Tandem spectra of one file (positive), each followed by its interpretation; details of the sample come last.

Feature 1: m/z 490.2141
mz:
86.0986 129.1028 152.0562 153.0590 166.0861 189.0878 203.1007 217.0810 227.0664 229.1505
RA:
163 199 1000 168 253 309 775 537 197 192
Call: Fragments with one fitting formula: 129.1028 C6H13N2O+. No formula scored well. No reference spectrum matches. It comes off at 0.7 min.

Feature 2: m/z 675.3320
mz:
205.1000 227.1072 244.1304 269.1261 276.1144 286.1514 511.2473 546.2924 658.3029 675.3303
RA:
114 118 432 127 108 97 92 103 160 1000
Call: Mass differences fit NH3 to 658.3029. Tentative formulas, best first: C31H51N2O14+ (score 0.17, explains 96%). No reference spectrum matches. It comes off at 2.5 min.

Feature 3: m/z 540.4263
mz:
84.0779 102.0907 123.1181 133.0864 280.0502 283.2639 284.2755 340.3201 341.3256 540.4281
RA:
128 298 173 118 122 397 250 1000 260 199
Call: Best ion formula, uncertain: C31H58NO6+. It comes off at 7.8 min.

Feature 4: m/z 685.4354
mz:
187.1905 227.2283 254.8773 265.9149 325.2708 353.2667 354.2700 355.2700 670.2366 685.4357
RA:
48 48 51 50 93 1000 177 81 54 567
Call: Best ion formula, uncertain: C42H63NaO4P+. This ion alone may not settle the call. It comes off at 8.5 min.

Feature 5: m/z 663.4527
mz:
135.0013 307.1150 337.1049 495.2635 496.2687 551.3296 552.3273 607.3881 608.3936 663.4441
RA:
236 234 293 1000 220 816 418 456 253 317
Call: Mass differences fit C4H8 to 607.3881. Tentatively Tris(2,4-di-tert-butylphenyl)phosphate, CC(C)(C)c1ccc(OP(=O)(Oc2ccc(C(C)(C)C)cc2C(C)(C)C)Oc2ccc(C(C)(C)C)cc2C(C)(C)C)c(C(C)(C)C)c1 or a related isomer (C42H63O4P, [M+H]+). Much of the strong signal is not assigned to this ion. It comes off at 8.7 min.

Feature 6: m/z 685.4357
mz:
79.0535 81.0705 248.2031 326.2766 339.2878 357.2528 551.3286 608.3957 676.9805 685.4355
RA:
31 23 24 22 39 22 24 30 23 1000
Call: Best ion formula, uncertain: C42H63NaO4P+. This ion alone may not settle the call. It comes off at 8.9 min.

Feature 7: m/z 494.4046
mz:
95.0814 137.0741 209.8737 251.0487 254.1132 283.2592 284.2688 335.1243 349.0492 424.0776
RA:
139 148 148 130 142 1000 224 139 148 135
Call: Best ion formula, uncertain: C26H56NO7+. It comes off at 8.9 min.

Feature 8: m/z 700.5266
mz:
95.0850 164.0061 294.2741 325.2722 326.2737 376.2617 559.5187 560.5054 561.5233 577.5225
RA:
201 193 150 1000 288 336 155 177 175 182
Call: Tentatively the lipid PE 34:1 (C39H76NO8P, [M+H-H2O]+). It comes off at 9.0 min.

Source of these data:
Study organism: Homo sapiens
MS platform: maXis
Preparation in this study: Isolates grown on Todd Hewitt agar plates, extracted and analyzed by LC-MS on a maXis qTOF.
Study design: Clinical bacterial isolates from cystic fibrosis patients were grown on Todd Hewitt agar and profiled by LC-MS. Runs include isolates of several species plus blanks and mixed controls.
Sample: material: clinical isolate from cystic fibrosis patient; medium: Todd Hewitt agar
Dataset: CF Strains Todd Hewitt Agar
